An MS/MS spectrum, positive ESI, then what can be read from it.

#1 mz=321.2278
[109.106,3]
[135.114,4]
[171.139,100] (C10H19O2+)
[172.142,10]
[195.083,2]
[200.079,3]
[202.099,2]
[220.106,2]
[221.136,3]
[296.119,2]
[303.179,3]
Result: Likely 2-[2-[2-(2-hydroxyethoxy)ethoxy]ethoxy]ethyl octanoate, CCCCCCCC(=O)OCCOCCOCCOCCO (C16H32O6, [M+H]+). Likely class: Fatty Acyls. A better scan would help confirm this. It comes off at 4.9 min.
Possible structures for C16H32O6 [M+H]+ (probability): 2-[2-[2-(2-hydroxyethoxy)ethoxy]ethoxy]ethyl octanoate, CCCCCCCC(=O)OCCOCCOCCOCCO (0.73) | something else (0.27)

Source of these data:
Species: Homo sapiens
Acquired on: maXis
Study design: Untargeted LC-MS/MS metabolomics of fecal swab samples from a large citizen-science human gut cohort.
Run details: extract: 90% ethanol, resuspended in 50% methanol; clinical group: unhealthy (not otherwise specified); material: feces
Dataset: AmericanGut3K dataset
Keywords: Fecal
Accession: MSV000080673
